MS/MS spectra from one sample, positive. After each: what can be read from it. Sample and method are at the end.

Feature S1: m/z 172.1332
109.1015:100 [C8H13+ (loss of CH5NO2)]
67.0550:56 [C5H7+ (loss of C4H11NO2)]
155.1067:18 [C9H15O2+ (loss of NH3)]
100.1125:11
110.1048:11
119.0858:8 [C9H11+ (loss of 2 H2O + NH3)]
95.0860:8 [C7H11+ (loss of C2H7NO2)]
83.0861:6 [C6H11+ (loss of C3H7NO2)]
137.0961:6 [C9H13O+ (loss of H2O + NH3)]
148.9771:5
81.0705:5 [C6H9+ (loss of C3H9NO2)]
130.9666:5
59.0500:4 [C3H7O+ (loss of C6H11NO)]
111.0808:4
What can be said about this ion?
Ion C9H18NO2+, likely [M+NH4]+ of C9H14O2; structure open. (p = 0.89). Elutes at 2.5 min.

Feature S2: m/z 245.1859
86.0970:100 [C5H12N+ (loss of C7H13NO3)]
124.0872:72
74.0971:27 [C4H12N+ (loss of C8H13NO3)]
123.0808:16 [C8H11O+ (loss of C4H14N2O2)]
183.1017:15
81.0705:12 [C6H9+ (loss of C6H16N2O3)]
99.0446:11 [C5H7O2+ (loss of C7H18N2O)]
147.0803:11
165.0912:10
167.1066:10 [C10H15O2+ (loss of C2H10N2O)]
209.1176:10
193.1222:10
109.0651:10 [C7H9O+ (loss of C5H16N2O2)]
86.0606:8 [C4H8NO+ (loss of C8H17NO2)]
Which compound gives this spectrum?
Tentative composition C12H25N2O3+. (p = 0.54). Elutes at 2.2 min.

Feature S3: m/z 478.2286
89.0603:100 [C4H9O2+]
133.0861:48 [C6H13O3+]
90.0636:21
134.0894:18
87.0447:12 [C4H7O2+]
169.0862:11 [C9H13O3+]
97.0289:10 [C5H5O2+]
115.0393:9 [C5H7O3+]
107.0495:6 [C7H7O+]
177.1120:6 [C8H17O4+]
69.0343:6 [C4H5O+]
149.0961:5 [C10H13O+]
85.0291:5 [C4H5O2+]
84.0814:5
What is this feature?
Tentatively CC(CCc1ccc(O)cc1)OC1OC(COC2OCC(O)(CO)C2O)C(O)C(O)C1O or a related isomer (C21H32O11, [M+NH4]+). (p = 0.68). Elutes at 2.6 min.
Candidates for C21H32O11 [M+NH4]+, with the chance of each: CC(CCc1ccc(O)cc1)OC1OC(COC2OCC(O)(CO)C2O)C(O)C(O)C1O, p=0.20 | none of these, p=0.80

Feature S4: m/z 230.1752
184.1697:100 [C11H22NO+ (loss of CH2O2)]
185.1731:12
93.0704:8 [C7H9+ (loss of C5H15NO3)]
195.1017:8
230.1748:7 [C12H24NO3+ (precursor)]
121.1012:7 [C9H13+ (loss of C3H11NO3)]
208.9551:7
167.1065:6 [C10H15O2+ (loss of C2H9NO)]
166.1591:6 [C11H20N+ (loss of CH2O2 + H2O)]
171.1170:5
113.0600:5 [C6H9O2+ (loss of C6H15NO)]
169.0860:5
83.0861:5 [C6H11+ (loss of C6H13NO3)]
69.0706:5 [C5H9+ (loss of C7H15NO3)]
Identity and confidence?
Ion C12H24NO3+, likely [M+H]+ of C12H23NO3; structure open. A better scan would help confirm this. (p = 0.91). Elutes at 2.6 min.

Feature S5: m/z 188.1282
74.0243:100 [C2H4NO2+ (loss of C7H14O)]
115.1120:44 [C7H15O+ (loss of C2H3NO2)]
142.1227:28 [C8H16NO+ (loss of CH2O2)]
99.0809:26 [C6H11O+ (loss of C3H7NO2)]
71.0862:20 [C5H11+ (loss of C4H7NO3)]
97.1016:14 [C7H13+ (loss of C2H5NO3)]
55.0550:10 [C4H7+ (loss of C5H11NO3)]
123.0807:7 [C8H11O+ (loss of CH7NO2)]
144.1020:6 [C7H14NO2+ (loss of C2H4O)]
72.0814:5 [C4H10N+ (loss of C5H8O3)]
166.9878:5
75.0277:4
148.9769:4
143.1261:4
What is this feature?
Tentatively 2-amino-4-oxononanoic acid, CCCCCC(=O)CC(N)C(=O)O (C9H17NO3, [M+H]+). Likely class: Carboxylic acids and derivatives. (p = 0.69). Elutes at 1.8 min.
Candidates for C9H17NO3 [M+H]+, with the chance of each: 2-amino-4-oxononanoic acid, CCCCCC(=O)CC(N)C(=O)O, p=0.69 | none of these, p=0.31

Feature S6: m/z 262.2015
127.0756:100 [C7H11O2+ (loss of C6H17NO2)]
153.0910:25
209.1536:21 [C13H21O2+ (loss of 2 H2O + NH3)]
83.0497:20 [C5H7O+ (loss of C8H21NO3)]
167.1068:16 [C10H15O2+ (loss of C3H13NO2)]
109.1016:15 [C8H13+ (loss of C5H15NO4)]
99.0445:15 [C5H7O2+ (loss of C8H21NO2)]
109.0652:14 [C7H9O+ (loss of C6H19NO3)]
128.0787:12
125.0963:12 [C8H13O+ (loss of C5H15NO3)]
133.1015:9 [C10H13+ (loss of C3H15NO4)]
173.1326:8 [C13H17+ (loss of H11NO4)]
229.1073:8
165.0911:7
Which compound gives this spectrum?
Ion C13H28NO4+, likely [M+NH4]+ of C13H24O4; structure open. (p = 0.86). Elutes at 2.5 min.

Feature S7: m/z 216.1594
181.0860:100
198.1490:90 [C11H20NO2+ (loss of H2O)]
86.0606:30 [C4H8NO+ (loss of C7H14O2)]
172.1332:29 [C9H18NO2+ (loss of C2H4O)]
155.1068:28 [C9H15O2+ (loss of C2H7NO)]
216.1594:27 [C11H22NO3+ (precursor)]
199.0965:26
173.1175:22 [C9H17O3+ (loss of C2H5N)]
87.0446:22 [C4H7O2+ (loss of C7H15NO)]
111.0808:20 [C7H11O+ (loss of C4H11NO2)]
109.1016:19 [C8H13+ (loss of C3H9NO3)]
139.0755:16 [C8H11O2+ (loss of C3H11NO)]
130.1230:15 [C7H16NO+ (loss of C4H6O2)]
163.0756:14
What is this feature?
Tentative composition C11H22NO3+. (p = 0.66). Elutes at 2.2 min.

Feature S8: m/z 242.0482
242.0481:100 [C10H12NO4S+ (precursor)]
224.0376:34 [C10H10NO3S+ (loss of H2O)]
199.0298:20 [C8H9NO3S+•]
179.1069:11
207.1380:10
95.0497:7 [C6H7O+ (loss of C4H5NO3S)]
161.0961:7
149.0962:7
97.0652:7 [C6H9O+ (loss of C4H3NO3S)]
178.0501:7 [C9H8NO3+ (loss of CH4OS)]
123.0807:7 [C8H11O+ (loss of C2HNO3S)]
107.0859:6 [C8H11+ (loss of C2HNO4S)]
95.0860:6 [C7H11+ (loss of C3HNO4S)]
171.0348:6 [C7H9NO2S+•]
What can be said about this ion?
Ion C10H12NO4S+, likely [M+H]+ of C10H11NO4S; structure open. A better scan would help confirm this. (p = 0.81). Elutes at 2.6 min.

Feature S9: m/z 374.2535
86.0970:100 [C5H12N+]
74.0971:49 [C4H12N+]
295.1903:18 [C17H27O4+ (loss of C2H9NO2)]
209.1173:17
203.1394:13
177.1639:11 [C13H21+ (loss of C6H15NO6)]
293.1745:8 [C17H25O4+ (loss of C2H11NO2)]
121.1014:7 [C9H13+]
104.0533:7
97.0654:7 [C6H9O+]
95.0862:7 [C7H11+]
133.1015:7 [C10H13+]
99.0446:7 [C5H7O2+]
125.0964:7 [C8H13O+]
Best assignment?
Tentative composition C19H36NO6+. A better scan would help confirm this. (p = 0.86). Elutes at 2.8 min.

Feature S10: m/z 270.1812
137.0598:100 [C8H9O2+ (loss of C5H15N3O)]
270.1811:54 [C13H24N3O3+ (precursor)]
252.1706:39 [C13H22N3O2+ (loss of H2O)]
166.1229:26 [C10H16NO+ (loss of C3H8N2O2)]
179.0705:25
234.1600:16 [C13H20N3O+ (loss of 2 H2O)]
206.1655:12 [C12H20N3+ (loss of CH2O2 + H2O)]
226.1805:12
138.0632:12
114.0666:11 [C4H8N3O+ (loss of C9H16O2)]
253.1749:7
107.0860:7 [C8H11+ (loss of C5H13N3O3)]
84.9603:7
237.1124:7
Identity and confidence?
Ion C13H24N3O3+, likely [M+H]+ of C13H23N3O3; structure open. A better scan would help confirm this. (p = 0.90). Elutes at 2.4 min.

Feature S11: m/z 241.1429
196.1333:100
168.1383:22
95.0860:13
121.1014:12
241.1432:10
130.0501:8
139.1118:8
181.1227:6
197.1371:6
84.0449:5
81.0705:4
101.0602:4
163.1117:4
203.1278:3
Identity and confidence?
Tentative composition C13H21O4+. Much of the strong signal is not assigned to this ion. Elutes at 3.2 min.

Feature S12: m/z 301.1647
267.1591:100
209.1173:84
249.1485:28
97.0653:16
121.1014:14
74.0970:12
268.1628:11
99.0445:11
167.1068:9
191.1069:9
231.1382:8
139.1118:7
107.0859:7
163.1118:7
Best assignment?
The ion is C15H25O6+. Elutes at 3.0 min.

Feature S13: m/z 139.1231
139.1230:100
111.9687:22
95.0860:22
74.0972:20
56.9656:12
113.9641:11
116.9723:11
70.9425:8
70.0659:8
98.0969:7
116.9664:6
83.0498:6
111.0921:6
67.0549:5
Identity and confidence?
Tentative composition C8H15N2+. The call may need more than this one scan. Elutes at 2.8 min.

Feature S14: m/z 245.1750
74.0971:100
124.0872:96
209.1536:58 [C13H21O2+ (loss of 2 H2O)]
123.0807:58 [C8H11O+ (loss of C5H14O3)]
151.1118:46 [C10H15O+ (loss of C3H10O3)]
109.1015:45 [C8H13+ (loss of C5H12O4)]
121.1015:36 [C9H13+ (loss of C4H12O4)]
127.1120:31 [C8H15O+ (loss of C5H10O3)]
133.1014:30 [C10H13+ (loss of C3H12O4)]
119.0859:24 [C9H11+ (loss of C4H14O4)]
211.1331:24 [C12H19O3+ (loss of CH6O)]
125.0962:23 [C8H13O+ (loss of C5H12O3)]
99.0809:22 [C6H11O+ (loss of C7H14O3)]
191.1433:21 [C13H19O+ (loss of 3 H2O)]
Best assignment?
Ion C13H25O4+, likely [M+H]+ of C13H24O4; structure open. (p = 0.88). Elutes at 2.7 min.

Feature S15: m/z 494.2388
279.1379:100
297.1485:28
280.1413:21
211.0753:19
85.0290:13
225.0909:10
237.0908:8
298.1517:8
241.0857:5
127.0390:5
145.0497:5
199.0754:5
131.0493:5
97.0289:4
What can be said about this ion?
Ion C25H36NO9+, likely [M+NH4]+ of C25H32O9; structure open. Much of the strong signal is not assigned to this ion. Elutes at 2.7 min.

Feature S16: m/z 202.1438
86.0606:100 [C4H8NO+ (loss of C6H12O2)]
104.0711:18 [C4H10NO2+ (loss of C6H10O)]
71.0862:12 [C5H11+ (loss of C5H9NO3)]
184.1333:10 [C10H18NO2+ (loss of H2O)]
87.0446:7 [C4H7O2+ (loss of C6H13NO)]
132.9700:6
99.0809:6 [C6H11O+ (loss of C4H9NO2)]
128.1436:4 [C8H18N+ (loss of C2H2O3)]
109.0652:4 [C7H9O+ (loss of C3H11NO2)]
121.1014:4
87.0641:3
160.9645:3
139.1118:3
169.0860:3
Annotation?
Tentatively GABA-C6:0, CCCCCC(=O)NCCCC(=O)O or a related isomer (C10H19NO3, [M+H]+). The candidate was generated in silico. Likely class: Carboxylic acids and derivatives. (p = 0.62). Elutes at 2.9 min.
Candidates for C10H19NO3 [M+H]+, with the chance of each: GABA-C6:0, CCCCCC(=O)NCCCC(=O)O (in silico), p=0.62 | 4-(3-methylpentanoylamino)butanoic acid, CCC(C)CC(=O)NCCCC(=O)O, p=0.04 | none of these, p=0.34

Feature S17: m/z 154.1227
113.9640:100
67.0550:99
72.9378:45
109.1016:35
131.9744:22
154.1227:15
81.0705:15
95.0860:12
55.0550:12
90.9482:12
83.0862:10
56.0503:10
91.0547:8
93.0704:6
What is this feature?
The ion is C9H16NO+. Elutes at 2.6 min.

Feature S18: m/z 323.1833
323.1828:100 [C16H28NaO5+ (precursor)]
181.0492:24
123.0807:13 [C8H11O+]
99.0445:12 [C5H7O2+]
97.0652:11 [C6H9O+]
109.0651:10 [C7H9O+]
135.0806:10 [C9H11O+ (loss of C7H17NaO4)]
59.0500:9 [C3H7O+]
107.0861:7 [C8H11+]
91.8875:7
167.1067:7 [C10H15O2+ (loss of C6H13NaO3)]
113.0600:7 [C6H9O2+]
85.0290:7 [C4H5O2+]
153.0910:7 [C9H13O2+ (loss of C7H15NaO3)]
Annotation?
Tentative composition C16H28NaO5+. This ion alone may not settle the call. (p = 0.68). Elutes at 3.1 min.

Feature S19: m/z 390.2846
149.0234:100 [C8H5O3+]
71.0862:12 [C5H11+]
57.0707:10 [C4H9+]
167.0340:9 [C8H7O4+]
150.0267:5
59.0500:4
125.0964:3
Annotation?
Tentative composition C20H40NO6+. A better scan would help confirm this. (p = 0.88). Elutes at 3.2 min.

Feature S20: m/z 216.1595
155.1066:100 [C9H15O2+ (loss of C2H7NO)]
154.1226:88 [C9H16NO+ (loss of C2H6O2)]
176.9719:60
109.1016:56 [C8H13+ (loss of C3H9NO3)]
172.1331:48 [C9H18NO2+ (loss of C2H4O)]
173.1173:29 [C9H17O3+ (loss of C2H5N)]
80.9485:24
156.1383:24 [C9H18NO+ (loss of C2H4O2)]
95.0860:24 [C7H11+ (loss of C4H11NO3)]
137.0963:22 [C9H13O+ (loss of C2H9NO2)]
155.1264:20
119.0858:19 [C9H11+ (loss of C2H11NO3)]
128.9507:19
198.1486:18 [C11H20NO2+ (loss of H2O)]
Annotation?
Tentative composition C11H22NO3+. (p = 0.78). Elutes at 3.1 min.

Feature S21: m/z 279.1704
86.0970:100 [C5H12N+ (loss of C10H11NO3)]
120.0810:16 [C8H10N+ (loss of C7H13NO3)]
166.0863:10 [C9H12NO2+ (loss of C6H11NO)]
87.1004:6
137.0459:4
279.1701:3 [C15H23N2O3+ (precursor)]
Identity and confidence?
Tentatively H-Leu-Phe-OH, CC(C)CC(N)C(=O)NC(Cc1ccccc1)C(=O)O or a related isomer (C15H22N2O3, [M+H]+). Likely class: Carboxylic acids and derivatives. (p = 0.52). Elutes at 2.6 min.
Candidates for C15H22N2O3 [M+H]+, with the chance of each: H-Leu-Phe-OH, CC(C)CC(N)C(=O)NC(Cc1ccccc1)C(=O)O, p=0.52 | H-Ile-Phe, CCC(C)C(N)C(=O)NC(Cc1ccccc1)C(=O)O, p=0.06 | none of these, p=0.42

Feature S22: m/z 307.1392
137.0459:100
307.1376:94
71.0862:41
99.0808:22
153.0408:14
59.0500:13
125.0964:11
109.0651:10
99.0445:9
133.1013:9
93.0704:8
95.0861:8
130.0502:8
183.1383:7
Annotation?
Tentative composition C13H23O8+. The call may need more than this one scan. Elutes at 3.1 min.

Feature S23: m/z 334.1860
299.1490:100 [C15H23O6+ (loss of H2O + NH3)]
133.1013:38 [C10H13+]
225.1120:37 [C12H17O4+ (loss of C3H11NO3)]
161.0961:31 [C11H13O+ (loss of C4H15NO6)]
189.0910:24 [C12H13O2+ (loss of C3H15NO5)]
300.1527:22
151.1121:16 [C10H15O+ (loss of C5H13NO6)]
179.1066:14 [C11H15O2+ (loss of C4H13NO5)]
93.0703:12 [C7H9+]
243.1226:11 [C12H19O5+ (loss of C3H9NO2)]
119.0859:10 [C9H11+]
197.1172:10 [C11H17O3+ (loss of C4H11NO4)]
74.0971:8
83.0862:8 [C6H11+]
What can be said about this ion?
Tentatively the lipid MG 12:3;O3 (C15H24O7, [M+NH4]+). (p = 0.77). Elutes at 3.2 min.

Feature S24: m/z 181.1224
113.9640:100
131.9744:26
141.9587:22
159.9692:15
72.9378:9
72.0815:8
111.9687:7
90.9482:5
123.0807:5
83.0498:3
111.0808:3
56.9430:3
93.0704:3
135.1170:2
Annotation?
Tentative composition C11H17O2+. This ion alone may not settle the call. Much of the strong signal is not assigned to this ion. Elutes at 3.2 min.

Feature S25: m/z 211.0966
194.1153:100
167.0703:48 [C9H11O3+ (loss of C2H4O)]
153.0910:44 [C9H13O2+ (loss of C2H2O2)]
57.0343:43 [C3H5O+ (loss of C8H10O3)]
179.0701:40 [C10H11O3+ (loss of CH4O)]
93.0704:39 [C7H9+ (loss of C4H6O4)]
149.0598:30 [C9H9O2+ (loss of C2H6O2)]
175.1481:29
135.1170:28
95.0860:28 [C7H11+ (loss of C4H4O4)]
168.0780:28 [C9H12O3+•]
133.1014:27 [C10H13+ (loss of CH2O4)]
135.0806:26 [C9H11O+ (loss of C2H4O3)]
99.0445:25 [C5H7O2+ (loss of C6H8O2)]
Best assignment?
Ion C11H15O4+, likely [M+H]+ of C11H14O4; structure open. (p = 0.89). Elutes at 2.6 min.

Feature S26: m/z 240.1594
167.0856:100
222.1488:59 [C13H20NO2+ (loss of H2O)]
154.1226:32 [C9H16NO+ (loss of C4H6O2)]
240.1586:23 [C13H22NO3+ (precursor)]
100.1125:17 [C6H14N+ (loss of C7H8O3)]
99.0445:13 [C5H7O2+ (loss of C8H15NO)]
86.0606:12 [C4H8NO+ (loss of C9H14O2)]
119.0858:10 [C9H11+ (loss of C4H11NO3)]
194.1539:10 [C12H20NO+ (loss of CH2O2)]
223.1525:10
121.1014:9 [C9H13+ (loss of C4H9NO3)]
125.0962:9 [C8H13O+ (loss of C5H9NO2)]
109.1015:9 [C8H13+ (loss of C5H9NO3)]
205.1221:8 [C13H17O2+ (loss of H2O + NH3)]
Best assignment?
The ion is C13H22NO3+. (p = 0.98). Elutes at 3.3 min.

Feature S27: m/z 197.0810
151.0390:100 [C8H7O3+ (loss of C2H6O)]
179.0703:33 [C10H11O3+ (loss of H2O)]
125.0599:31 [C7H9O2+ (loss of C3H4O2)]
73.0291:28 [C3H5O2+ (loss of C7H8O2)]
197.0809:10 [C10H13O4+ (precursor)]
152.0424:9
180.0736:4
151.0753:3
137.0597:3
126.0632:3
55.0187:2
158.0028:2
95.0496:2
110.0366:2
What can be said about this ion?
Tentatively beta-Hydroxypropiovanillone, COc1cc(C(=O)CCO)ccc1O (C10H12O4, [M+H]+). Likely class: Organooxygen compounds. (p = 0.57). Elutes at 2.2 min.
Candidates for C10H12O4 [M+H]+, with the chance of each: beta-Hydroxypropiovanillone, COc1cc(C(=O)CCO)ccc1O, p=0.57 | 3-hydroxy-1-(3-hydroxy-4-methoxyphenyl)propan-1-one, COc1ccc(C(=O)CCO)cc1O, p=0.03 | none of these, p=0.40

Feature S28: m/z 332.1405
332.1405:100 [C17H19FN3O3+ (precursor)]
74.0971:22 [C4H12N+]
288.1503:21 [C16H19FN3O+ (loss of CO2)]
245.1087:15
173.1286:13
187.0972:9
169.0860:8 [C9H13O3+ (loss of C8H6FN3)]
269.1382:8
111.0809:7 [C7H11O+]
89.1078:6 [C4H13N2+]
183.1012:6 [C10H15O3+ (loss of C7H4FN3)]
141.0914:6 [C8H13O2+ (loss of C9H6FN3O)]
299.1845:5
95.0861:5 [C7H11+]
What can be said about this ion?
Ion C17H19FN3O3+, likely [M+H]+ of C17H18FN3O3; structure open. Likely class: Quinolines and derivatives. (p = 0.89). Elutes at 2.5 min.

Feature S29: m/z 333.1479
333.1479:100 [C14H25N2O5S+ (precursor)]
212.1105:51 [C11H18NOS+ (loss of C3H7NO4)]
230.1211:35 [C11H20NO2S+ (loss of C3H5NO3)]
230.1387:34 [C11H20NO4+ (loss of C3H5NOS)]
137.0962:32 [C9H13O+ (loss of C5H12N2O4S)]
298.1107:26 [C14H20NO4S+ (loss of H2O + NH3)]
169.0683:17 [C9H13OS+ (loss of C5H12N2O4)]
240.1051:17 [C12H18NO2S+ (loss of C2H7NO3)]
97.0112:16 [C5H5S+]
172.1334:16 [C9H18NO2+ (loss of C5H7NO3S)]
154.1227:16 [C9H16NO+ (loss of C5H9NO4S)]
86.0066:15 [C3H4NS+]
109.1016:13 [C8H13+]
195.0840:11 [C11H15OS+ (loss of C3H10N2O4)]
Identity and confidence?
Ion C14H25N2O5S+, likely [M+H]+ of C14H24N2O5S; structure open. Likely class: Carboxylic acids and derivatives. (p = 0.90). Elutes at 2.9 min.
Candidates for C14H24N2O5S [M+H]+, with the chance of each: O=C(O)CCCCCCCC1NC(C(=O)NCC(=O)O)CS1 (in silico), p=0.17 | none of these, p=0.83

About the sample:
Species: Homo sapiens
Instrument: Q Exactive
Study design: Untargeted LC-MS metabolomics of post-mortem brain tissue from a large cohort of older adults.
Sample: material: brain tissue
Project: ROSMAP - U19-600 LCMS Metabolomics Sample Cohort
Tags: brain
